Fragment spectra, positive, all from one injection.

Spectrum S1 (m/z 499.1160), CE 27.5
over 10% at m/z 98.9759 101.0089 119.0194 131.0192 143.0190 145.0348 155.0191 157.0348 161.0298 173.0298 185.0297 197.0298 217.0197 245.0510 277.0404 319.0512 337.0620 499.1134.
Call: Formula: undetermined. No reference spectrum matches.

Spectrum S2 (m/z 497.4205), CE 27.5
over 10% at m/z 55.0552 [C4H7+] 57.0708 [C4H9+] 67.0551 [C5H7+] 69.0707 [C5H9+] 71.0864 [C5H11+] 81.0706 [C6H9+] 83.0863 [C6H11+] 85.1020 [C6H13+] 93.0704 [C7H9+] 95.0862 [C7H11+] 97.1018 [C7H13+] 107.0861 [C8H11+] 109.1016 [C8H13+] 149.1328 [C11H17+] 167.1436 [C11H19O+] 239.2367 [C16H31O+] 241.1799 [C14H25O3+] 497.4213 [C30H57O5+ (precursor)].
Call: Best ion formula, uncertain: C30H57O5+.

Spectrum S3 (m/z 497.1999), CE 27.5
over 10% at m/z 411.1999 [C19H32NaO8+] 453.2101 [C21H34NaO9+] 497.1999 [C22H34NaO11+ (precursor)].
up to 10% at m/z 69.0343 [C4H5O+] 79.0549 [C6H7+] 81.0707 [C6H9+] 85.0290 [C4H5O2+] 93.0705 [C7H9+] 95.0861 [C7H11+] 97.1019 [C7H13+] 105.0703 [C8H9+] 107.0861 [C8H11+] 109.1018 [C8H13+] 119.0859 [C9H11+] 131.0495 [C9H7O+] 231.1370 [C13H20NaO2+] 249.1466 [C13H22NaO3+] 277.1414 [C14H22NaO4+].
Call: C22H34NaO11+; most likely C22H34O11 as [M+Na]+. No structure assigned.

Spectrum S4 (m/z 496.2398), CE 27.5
over 10% at m/z 55.0550 [C4H7+] 83.0499 [C5H7O+] 85.0290 [C4H5O2+] 95.0862 [C7H11+] 123.0445 [C7H7O2+] 131.0859 [C10H11+] 147.0806 [C10H11O+] 159.0809 [C11H11O+] 175.0755 [C11H11O2+] 177.0914 [C11H13O2+] 193.0862 [C11H13O3+] 205.0861 [C12H13O3+] 223.0965 [C12H15O4+] 233.1178 [C14H17O3+] 263.1279 [C15H19O4+] 281.1385 299.1489 [C15H23O6+] 317.1602 [C15H25O7+].
Call: Best ion formula, uncertain: C21H38NO12+.

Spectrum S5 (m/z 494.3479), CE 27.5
over 10% at m/z 70.0660 [C4H8N+] 88.0763 [C4H10NO+] 102.0919 [C5H12NO+] 149.0235 [C8H5O3+] 193.0499 [C10H9O4+] 237.0758 [C12H13O5+] 284.2948 [C18H38NO+] 494.3465 [C28H48NO6+ (precursor)].
up to 10% at m/z 57.0709 [C4H9+] 58.0659 [C3H8N+] 65.0394 69.0705 71.0863 93.0705 99.0442 200.2008 [C12H26NO+] 222.2358 328.3205.
Call: Best ion formula, uncertain: C28H48NO6+.

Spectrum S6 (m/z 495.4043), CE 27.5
over 10% at m/z 55.0551 [C4H7+] 57.0708 [C4H9+] 67.0551 [C5H7+] 69.0707 [C5H9+] 71.0863 [C5H11+] 79.0550 [C6H7+] 81.0706 [C6H9+] 83.0862 [C6H11+] 85.0655 [C5H9O+] 85.1019 [C6H13+] 95.0861 [C7H11+] 109.1016 [C8H13+] 147.1169 [C11H15+] 165.1278 [C11H17O+] 327.0781 439.2046 495.4047 [C30H55O5+ (precursor)].
up to 10% at m/z 123.1172 [C9H15+].
Call: Best ion formula, uncertain: C30H55O5+.

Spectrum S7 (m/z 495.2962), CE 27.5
over 10% at m/z 55.0552 [C4H7+] 67.0551 [C5H7+] 79.0550 [C6H7+] 81.0342 [C5H5O+] 81.0706 [C6H9+] 83.0863 [C6H11+] 85.0291 [C4H5O2+] 91.0549 [C7H7+] 93.0705 [C7H9+] 95.0497 [C6H7O+] 95.0861 [C7H11+] 105.0704 [C8H9+] 119.0860 [C9H11+] 147.1172 [C11H15+] 175.1121 [C12H15O+] 193.1226 [C12H17O2+] 211.1330 [C12H19O3+] 495.2962 [C27H43O8+ (precursor)].
Call: Best ion formula, uncertain: C27H43O8+.

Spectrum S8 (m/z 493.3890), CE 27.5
over 10% at m/z 55.0551 [C4H7+] 57.0708 [C4H9+] 69.0707 [C5H9+] 71.0863 [C5H11+] 81.0706 [C6H9+] 83.0863 [C6H11+] 93.0705 [C7H9+] 95.0861 [C7H11+] 97.1017 [C7H13+] 107.0860 [C8H11+] 109.1017 [C8H13+] 121.1014 [C9H13+] 135.1172 [C10H15+] 149.1326 [C11H17+] 163.1483 [C12H19+] 289.2888 [C21H37+] 307.2998 [C21H39O+] 317.2838 [C22H37O+].
Call: Best ion formula, uncertain: C30H53O5+.

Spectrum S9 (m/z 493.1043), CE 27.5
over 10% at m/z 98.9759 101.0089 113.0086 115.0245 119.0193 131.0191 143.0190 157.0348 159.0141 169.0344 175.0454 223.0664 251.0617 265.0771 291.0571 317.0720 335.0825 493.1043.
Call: Mass differences fit C6H8O6 to 317.0720. Formula: undetermined. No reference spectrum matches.

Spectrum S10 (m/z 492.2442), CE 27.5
over 10% at m/z 60.0453 69.0343 [C4H5O+] 85.0291 [C4H5O2+] 91.0548 [C7H7+] 97.0289 [C5H5O2+] 105.0338 [C7H5O+] 107.0860 [C8H11+] 119.0495 [C8H7O+] 127.0393 [C6H7O3+] 133.1013 [C10H13+] 148.1333 191.1431 [C13H19O+] 197.0962 [C14H13O+] 330.2647 [C18H36NO4+] 347.0767.
up to 10% at m/z 93.0703 [C7H9+] 105.0704 [C8H9+] 167.0711 [C9H11O3+].
Call: Best ion formula, uncertain: C22H38NO11+.

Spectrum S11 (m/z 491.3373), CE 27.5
over 10% at m/z 81.0706 [C6H9+] 93.0706 [C7H9+] 109.1017 [C8H13+] 137.0962 [C9H13O+] 165.0913 [C10H13O2+].
up to 10% at m/z 55.0552 [C4H7+] 67.0551 [C5H7+] 79.0549 [C6H7+] 91.0547 [C7H7+] 95.0496 [C6H7O+] 95.0862 [C7H11+] 97.1018 [C7H13+] 105.0704 [C8H9+] 107.0499 [C7H7O+] 107.0861 [C8H11+] 119.0858 [C9H11+] 121.0649 [C8H9O+] 459.2735.
Call: C29H47O6+; most likely C29H46O6 as [M+H]+. No structure assigned.
Ranked candidates for C29H46O6 [M+H]+: Cc1c(C)c2c(c(C)c1O)CCC(C)(CCCC(C)CCCC(C)CCCC(C(=O)O)C(=O)O)O2 (in silico) (9%) | Cc1c(C)c2c(c(C)c1O)CCC(C)(CCCC(C)CCCC(CCCC(C)C(=O)O)C(=O)O)O2 (in silico) (4%) | Cc1c(C)c2c(c(C)c1O)CCC(C)(CCCC(CCCC(C)CCCC(C)C(=O)O)C(=O)O)O2 (in silico) (3%) | not listed (84%)

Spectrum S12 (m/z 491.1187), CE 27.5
over 10% at m/z 69.0343 [C4H5O+] 83.0498 [C5H7O+] 111.0445 [C6H7O2+] 129.0549 [C6H9O3+] 165.0911 [C10H13O2+] 285.0739 303.0501 [C15H11O7+] 491.1162 [C23H23O12+ (precursor)].
up to 10% at m/z 69.9380 71.0498 [C4H7O+] 85.0290 [C4H5O2+] 95.0859 [C7H11+] 153.0179 [C7H5O4+] 167.0708 [C9H11O3+] 185.0426 189.0751 229.0498 [C13H9O4+] 459.0921 [C22H19O11+].
Call: [M+H]+ of C23H22O12; a weak lead is CC(=O)OC1C(C)OC(Oc2c(-c3ccc(O)c(O)c3)oc3cc(O)cc(O)c3c2=O)C(O)C1O or something close to it. Class: Flavonoids.
Ranked candidates for C23H22O12 [M+H]+: CC(=O)OC1C(C)OC(Oc2c(-c3ccc(O)c(O)c3)oc3cc(O)cc(O)c3c2=O)C(O)C1O (35%) | not listed (65%)

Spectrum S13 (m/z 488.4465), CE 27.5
over 10% at m/z 62.0609 [C2H8NO+] 81.0706 [C6H9+] 95.0861 [C7H11+] 109.1016 [C8H13+] 488.4460 [C32H58NO2+ (precursor)].
up to 10% at m/z 55.0549 [C4H7+] 57.0706 [C4H9+] 67.0549 [C5H7+] 69.0706 [C5H9+] 83.0860 [C6H11+] 93.0705 [C7H9+] 107.0860 [C8H11+] 121.1016 [C9H13+] 123.1171 [C9H15+] 135.1169 [C10H15+] 149.1327 [C11H17+] 163.1481 [C12H19+] 205.1950 [C15H25+].
Call: Tentatively the lipid NAE 30:4 (C32H57NO2, [M+H]+).

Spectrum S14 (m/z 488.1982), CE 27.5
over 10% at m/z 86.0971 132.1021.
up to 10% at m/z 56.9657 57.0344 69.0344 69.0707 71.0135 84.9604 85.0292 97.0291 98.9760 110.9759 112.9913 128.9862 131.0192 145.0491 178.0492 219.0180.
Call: Low-mass fragments fit 132.1021 C6H14NO2+, 86.0971 C5H12N+. Often a marker: 86.0971 (leucine or isoleucine immonium); isomers are possible. Formula: undetermined. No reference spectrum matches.

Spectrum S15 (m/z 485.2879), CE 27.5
over 10% at m/z 57.0708 [C4H9+] 71.0864 [C5H11+] 81.0707 [C6H9+] 95.0861 [C7H11+] 98.9847 [H4O4P+] 155.0106 [C3H8O5P+] 313.2739 [C19H37O3+].
up to 10% at m/z 57.0344 [C3H5O+] 67.0551 [C5H7+] 69.0707 [C5H9+] 83.0862 [C6H11+] 85.1019 [C6H13+] 97.1020 105.0706 107.0861 109.1015 [C8H13+] 133.1013 [C10H13+] 449.2682 [C22H42O7P+].
Call: Tentatively the lipid LPG 16:0 (C22H45O9P, [M+H]+).

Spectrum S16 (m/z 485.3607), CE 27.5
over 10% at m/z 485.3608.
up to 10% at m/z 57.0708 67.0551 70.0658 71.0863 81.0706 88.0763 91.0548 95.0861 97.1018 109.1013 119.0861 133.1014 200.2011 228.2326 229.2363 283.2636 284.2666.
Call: Low-mass fragments fit 133.1014 C10H13+, 119.0861 C9H11+, 109.1013 C8H13+, 97.1018 C7H13+, 95.0861 C7H11+, 91.0548 C7H7+, 88.0763 C4H10NO+, 81.0706 C6H9+, 71.0863 C5H11+, 70.0658 C4H8N+. Often a marker: 91.0548 (benzyl or tropylium), 70.0658 (proline immonium); isomers are possible. Formula: undetermined. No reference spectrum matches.

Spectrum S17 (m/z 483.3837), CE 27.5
over 10% at m/z 81.0707 [C6H9+] 95.0861 [C7H11+] 107.0860 [C8H11+] 121.1015 [C9H13+] 135.1169 [C10H15+] 149.0961 [C10H13O+] 483.3837 [C32H51O3+ (precursor)].
up to 10% at m/z 69.0707 [C5H9+] 83.0497 [C5H7O+] 93.0705 [C7H9+] 109.1017 [C8H13+] 119.0858 [C9H11+] 123.1171 [C9H15+] 133.1013 [C10H13+] 147.1170 [C11H15+] 189.1641 [C14H21+] 191.1796 [C14H23+] 287.2372 [C20H31O+].
Call: Best ion formula, uncertain: C32H51O3+. The call may need more than this one scan.

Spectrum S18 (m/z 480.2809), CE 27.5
over 10% at m/z 69.0343 [C4H5O+] 80.0503 81.0706 [C6H9+] 85.0291 [C4H5O2+] 87.0084 [C3H3O3+] 95.0862 [C7H11+] 97.0290 [C5H5O2+] 105.0188 [C3H5O4+] 108.0449 109.1016 [C8H13+] 123.1172 [C9H15+] 127.0393 [C6H7O3+] 134.0604 145.0498 [C6H9O4+] 179.1797 [C13H23+] 197.1902 [C13H25O+] 209.0811 [C11H13O4+] 318.1346.
Call: Best ion formula, uncertain: C22H42NO10+.

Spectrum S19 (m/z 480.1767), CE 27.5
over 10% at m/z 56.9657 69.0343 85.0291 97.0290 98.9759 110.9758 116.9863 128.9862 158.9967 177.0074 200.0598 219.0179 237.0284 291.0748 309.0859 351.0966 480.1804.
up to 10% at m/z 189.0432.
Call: Low-mass fragments fit 97.0290 C5H5O2+, 85.0291 C4H5O2+, 69.0343 C4H5O+. Formula: undetermined. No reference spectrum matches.

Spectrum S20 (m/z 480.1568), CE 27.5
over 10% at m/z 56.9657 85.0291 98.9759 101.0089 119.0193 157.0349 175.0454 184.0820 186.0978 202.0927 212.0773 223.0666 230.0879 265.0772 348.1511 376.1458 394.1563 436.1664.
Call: Mass differences fit C3H2O3 to 394.1563. Low-mass fragments fit 85.0291 C4H5O2+. Formula: undetermined. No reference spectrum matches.

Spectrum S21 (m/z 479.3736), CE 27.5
over 10% at m/z 55.0551 [C4H7+] 57.0708 [C4H9+] 67.0552 [C5H7+] 69.0708 [C5H9+] 71.0498 [C4H7O+] 81.0706 [C6H9+] 83.0863 [C6H11+] 89.0603 93.0703 [C7H9+] 95.0862 [C7H11+] 97.1019 [C7H13+] 109.1016 [C8H13+] 111.1171 [C8H15+] 123.1171 [C9H15+] 125.0599 [C7H9O2+] 127.0395 [C6H7O3+] 137.0600 [C8H9O2+] 167.0706 [C9H11O3+].
Call: C29H51O5+; most likely C29H50O5 as [M+H]+. No structure assigned.

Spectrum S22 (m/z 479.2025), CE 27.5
over 10% at m/z 164.0708 [C9H10NO2+] 225.1388 [C15H17N2+] 253.1337 [C16H17N2O+] 271.1444 [C16H19N2O2+] 281.1278 299.1391 [C17H19N2O3+].
up to 10% at m/z 91.0549 [C7H7+] 108.0811 [C7H10N+] 110.0968 116.0499 [C8H6N+] 120.0811 [C8H10N+] 122.0602 124.0759 [C7H10NO+] 138.0914 [C8H12NO+] 166.0864 [C9H12NO2+] 210.1153 238.1101 317.0667 [C16H13O7+].
Call: Best ion formula, uncertain: C23H31N2O9+.

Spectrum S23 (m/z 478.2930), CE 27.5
over 10% at m/z 306.2792 [C20H36NO+].
up to 10% at m/z 55.0551 [C4H7+] 62.0608 67.0551 [C5H7+] 69.0707 [C5H9+] 79.0549 81.0707 [C6H9+] 83.0861 85.0529 93.0706 95.0861 [C7H11+] 98.0605 [C5H8NO+] 98.9846 109.1016 149.0238 193.0494 307.2822 337.2735 [C21H37O3+].
Call: [M+H]+ of C23H44NO7P; probably GP-NAE 18:2, CCCCCC=CCC=CCCCCCCCC(=O)NCCOP(=O)(O)OCC(O)CO or a near isomer.
Ranked candidates for C23H44NO7P [M+H]+: GP-NAE 18:2, CCCCCC=CCC=CCCCCCCCC(=O)NCCOP(=O)(O)OCC(O)CO (74%) | not listed (26%)

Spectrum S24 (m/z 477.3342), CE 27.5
over 10% at m/z 477.3345 [C30H46NaO3+ (precursor)].
up to 10% at m/z 67.0552 [C5H7+] 70.9388 81.0703 [C6H9+] 93.0704 [C7H9+] 95.0859 [C7H11+] 112.0992 121.1020 [C9H13+] 315.6561 429.2749.
Call: Best ion formula, uncertain: C30H46NaO3+.
Ranked candidates for C30H46O3 [M+Na]+: lucidal, CC(C=O)=CCCC(C)C1CCC2(C)C3=C(CCC12C)C1(C)CCC(O)C(C)(C)C1CC3=O (12%) | not listed (88%)

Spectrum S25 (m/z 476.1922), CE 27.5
over 10% at m/z 85.0292 [C4H5O2+] 99.0446 [C5H7O2+] 103.0548 [C8H7+] 131.0494 [C9H7O+] 149.0600 [C9H9O2+].
up to 10% at m/z 55.0550 [C4H7+] 69.0344 [C4H5O+] 71.0499 [C4H7O+] 81.0341 [C5H5O+] 81.0704 [C6H9+] 91.0548 [C7H7+] 93.0704 [C7H9+] 97.0291 [C5H5O2+] 105.0704 [C8H9+] 107.0860 [C8H11+] 228.1675 287.0542 288.0589.
Call: C24H30NO9+; most likely C24H26O9 as [M+NH4]+. No structure assigned.

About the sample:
Organism listed for the study: Euonymus alatus
Instrument: Q Exactive
Data set: Reference metabolome of Euonymus alatus, several tissues, redundant spectra removed
